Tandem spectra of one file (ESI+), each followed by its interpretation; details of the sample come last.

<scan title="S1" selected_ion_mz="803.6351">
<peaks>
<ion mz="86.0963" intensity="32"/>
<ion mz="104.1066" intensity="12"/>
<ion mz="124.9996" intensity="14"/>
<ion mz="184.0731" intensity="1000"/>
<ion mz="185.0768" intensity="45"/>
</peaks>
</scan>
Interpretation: [M+H]+ of PC 37:1, C45H88NO8P. The selected precursor is its M+1 isotope peak. The spectrum may be mixed. Elutes at 954 s. Energy setting: 30.

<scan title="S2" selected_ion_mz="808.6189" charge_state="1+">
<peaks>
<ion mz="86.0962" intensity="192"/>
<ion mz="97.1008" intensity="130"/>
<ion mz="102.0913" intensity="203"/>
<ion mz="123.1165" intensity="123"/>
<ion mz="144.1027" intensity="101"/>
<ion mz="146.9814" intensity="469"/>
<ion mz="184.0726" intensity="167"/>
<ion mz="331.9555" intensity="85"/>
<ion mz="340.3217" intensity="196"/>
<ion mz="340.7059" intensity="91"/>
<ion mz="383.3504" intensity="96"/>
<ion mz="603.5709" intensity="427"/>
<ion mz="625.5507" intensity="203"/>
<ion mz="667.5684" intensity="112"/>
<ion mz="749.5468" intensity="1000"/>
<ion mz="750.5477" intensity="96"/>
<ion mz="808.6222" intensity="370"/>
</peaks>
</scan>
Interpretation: Tentative composition C45H88NNaO7P+. Elutes at 954 s. Energy setting: 30.
Peak formulas, by exact mass: 86.0962 C5H12N+; 97.1008 C7H13+; 102.0913 C5H12NO+; 123.1165 C9H15+; 146.9814 C2H5NaO4P+; 383.3504 C24H47O3+; 603.5709 C40H75O3+; 625.5507 C40H74NaO3+ (C5H14NO4P lost); 808.6222 precursor

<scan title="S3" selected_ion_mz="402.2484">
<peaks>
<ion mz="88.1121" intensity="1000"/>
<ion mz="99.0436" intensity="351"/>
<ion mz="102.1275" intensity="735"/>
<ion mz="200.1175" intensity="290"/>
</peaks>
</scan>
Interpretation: Tentative composition C20H36NO7+. This ion alone may not settle the call. The spectrum may be mixed. Elutes at 954 s. Energy setting: 30.
Peak formulas, by exact mass: 88.1121 C5H14N+; 99.0436 C5H7O2+; 102.1275 C6H16N+

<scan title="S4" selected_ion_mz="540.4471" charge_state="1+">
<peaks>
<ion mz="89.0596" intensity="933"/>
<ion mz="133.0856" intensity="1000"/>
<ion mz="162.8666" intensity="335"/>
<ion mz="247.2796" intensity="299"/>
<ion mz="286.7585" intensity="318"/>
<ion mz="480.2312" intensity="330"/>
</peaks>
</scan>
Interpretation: Tentative composition C28H62NO8+. Elutes at 954 s. Energy setting: 30.
Chance of each structure for C28H58O8 [M+NH4]+: CCCCCCCCCCCCCCOCCOCCOCCOCCOCCOCCOCCO 0.23; not listed 0.77

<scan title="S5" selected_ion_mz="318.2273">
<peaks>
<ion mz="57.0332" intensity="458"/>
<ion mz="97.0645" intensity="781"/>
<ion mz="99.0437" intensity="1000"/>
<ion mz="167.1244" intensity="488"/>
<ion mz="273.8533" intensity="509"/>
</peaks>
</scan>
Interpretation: Tentative composition C16H32NO5+. A better scan would help confirm this. The spectrum may be mixed. Elutes at 954 s. Energy setting: 30.
Peak formulas, by exact mass: 57.0332 C3H5O+; 97.0645 C6H9O+; 99.0437 C5H7O2+

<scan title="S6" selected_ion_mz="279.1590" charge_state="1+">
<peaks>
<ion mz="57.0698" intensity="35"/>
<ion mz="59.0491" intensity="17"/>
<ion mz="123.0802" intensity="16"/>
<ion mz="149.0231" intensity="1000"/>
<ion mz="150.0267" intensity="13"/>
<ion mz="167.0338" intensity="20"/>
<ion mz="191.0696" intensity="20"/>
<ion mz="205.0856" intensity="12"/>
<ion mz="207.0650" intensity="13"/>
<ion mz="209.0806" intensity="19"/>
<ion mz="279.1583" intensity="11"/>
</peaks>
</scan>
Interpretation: [M+H]+ of C16H22O4; best candidate, uncertain: MEHP, CCCCC(CC)COC(=O)c1ccccc1C(=O)O. Likely class: Benzene and substituted derivatives. Elutes at 955 s. Energy setting: 30.
Chance of each structure for C16H22O4 [M+H]+: MEHP, CCCCC(CC)COC(=O)c1ccccc1C(=O)O 0.65; Octyl hydrogen phthalate, CCCCCCCCOC(=O)c1ccccc1C(=O)O 0.04; not listed 0.31
Peak formulas, by exact mass: 149.0231 C8H5O3+ (C8H18O lost); 279.1583 precursor

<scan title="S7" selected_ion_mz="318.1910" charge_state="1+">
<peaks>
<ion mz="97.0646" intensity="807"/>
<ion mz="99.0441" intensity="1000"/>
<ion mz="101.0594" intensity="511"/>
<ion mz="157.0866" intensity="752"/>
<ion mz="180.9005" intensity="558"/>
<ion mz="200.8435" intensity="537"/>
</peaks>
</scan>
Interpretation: Tentative composition C15H28NO6+. A better scan would help confirm this. Elutes at 955 s. Energy setting: 30.
Peak formulas, by exact mass: 97.0646 C6H9O+; 99.0441 C5H7O2+; 101.0594 C5H9O2+; 157.0866 C8H13O3+ (C7H15NO3 lost)

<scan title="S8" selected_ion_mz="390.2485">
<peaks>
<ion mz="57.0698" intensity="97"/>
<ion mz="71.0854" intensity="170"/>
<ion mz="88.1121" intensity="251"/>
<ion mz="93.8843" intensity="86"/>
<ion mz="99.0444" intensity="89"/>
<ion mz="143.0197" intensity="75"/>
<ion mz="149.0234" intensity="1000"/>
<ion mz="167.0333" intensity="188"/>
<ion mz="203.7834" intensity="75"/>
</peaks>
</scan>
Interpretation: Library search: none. Formula: undetermined. Fragments with one fitting formula: 88.1121 C5H14N+, 71.0854 C5H11+, 57.0698 C4H9+. Elutes at 955 s. Energy setting: 30.

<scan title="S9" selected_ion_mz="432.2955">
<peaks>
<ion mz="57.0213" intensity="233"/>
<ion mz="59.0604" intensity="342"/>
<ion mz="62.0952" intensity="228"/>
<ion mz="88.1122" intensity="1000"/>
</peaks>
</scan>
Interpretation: Tentative composition C22H42NO7+. A better scan would help confirm this. The spectrum may be mixed. Elutes at 955 s. Energy setting: 30.
Peak formulas, by exact mass: 88.1122 C5H14N+

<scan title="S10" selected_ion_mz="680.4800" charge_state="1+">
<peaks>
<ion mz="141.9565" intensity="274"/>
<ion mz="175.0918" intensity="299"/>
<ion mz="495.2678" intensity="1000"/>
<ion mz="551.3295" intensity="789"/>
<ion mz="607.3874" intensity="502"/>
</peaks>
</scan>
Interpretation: Tentative composition C42H67NO4P+. Elutes at 955 s. Energy setting: 30.

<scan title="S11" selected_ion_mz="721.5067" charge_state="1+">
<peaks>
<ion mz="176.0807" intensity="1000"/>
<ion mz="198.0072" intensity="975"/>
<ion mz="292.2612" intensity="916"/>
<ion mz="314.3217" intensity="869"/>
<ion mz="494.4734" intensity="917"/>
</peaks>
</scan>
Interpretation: Tentative composition C44H70N2O4P+. This ion alone may not settle the call. Elutes at 955 s. Energy setting: 30.

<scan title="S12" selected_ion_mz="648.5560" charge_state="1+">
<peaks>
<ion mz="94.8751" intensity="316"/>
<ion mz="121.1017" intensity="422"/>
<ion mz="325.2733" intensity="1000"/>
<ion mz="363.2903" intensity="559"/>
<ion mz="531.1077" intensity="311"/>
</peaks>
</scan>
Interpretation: Tentative composition C40H74NO5+. Elutes at 955 s. Energy setting: 30.
Peak formulas, by exact mass: 121.1017 C9H13+; 325.2733 C20H37O3+

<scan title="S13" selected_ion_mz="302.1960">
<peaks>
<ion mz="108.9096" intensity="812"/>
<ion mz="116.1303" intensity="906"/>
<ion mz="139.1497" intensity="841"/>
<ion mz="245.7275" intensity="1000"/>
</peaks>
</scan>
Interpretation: Tentative composition C15H28NO5+. A better scan would help confirm this. Much of the strong signal is not assigned to this ion. Elutes at 955 s. Energy setting: 30.

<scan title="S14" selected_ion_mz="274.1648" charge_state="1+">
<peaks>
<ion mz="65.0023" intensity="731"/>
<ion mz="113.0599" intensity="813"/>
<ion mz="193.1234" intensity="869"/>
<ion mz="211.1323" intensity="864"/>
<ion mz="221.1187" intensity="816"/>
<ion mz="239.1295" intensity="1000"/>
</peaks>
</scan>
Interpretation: Tentative composition C13H24NO5+. A better scan would help confirm this. Elutes at 956 s. Energy setting: 30.

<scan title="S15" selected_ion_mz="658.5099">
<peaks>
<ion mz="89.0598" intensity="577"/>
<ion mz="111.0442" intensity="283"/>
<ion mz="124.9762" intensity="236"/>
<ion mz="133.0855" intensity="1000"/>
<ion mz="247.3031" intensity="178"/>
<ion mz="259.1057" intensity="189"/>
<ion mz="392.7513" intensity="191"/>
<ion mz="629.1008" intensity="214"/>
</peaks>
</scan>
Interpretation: Tentative composition C33H72NO11+. The spectrum may be mixed. Elutes at 956 s. Energy setting: 30.
Chance of each structure for C33H68O11 [M+NH4]+: C13-Alcohol-10-ethoxylate, CCCCCCCCCCCCCOCCOCCOCCOCCOCCOCCOCCOCCOCCOCCO 0.16; not listed 0.84
Peak formulas, by exact mass: 89.0598 C4H9O2+; 111.0442 C6H7O2+; 133.0855 C6H13O3+

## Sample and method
Organism or sample type: Caenorhabditis elegans
Acquired on: Thermo Orbitrap ID-X Tribrid
Medium: NGM plates with OP50, 51 mM NaCl
Genotype: osm-8(dr170) mutant
Material: whole worms (day 1 adults)
Method: positive mode lipidomics, C18
Time: day 1 adult
This injection: sample source: C.Elegans tissue
Study: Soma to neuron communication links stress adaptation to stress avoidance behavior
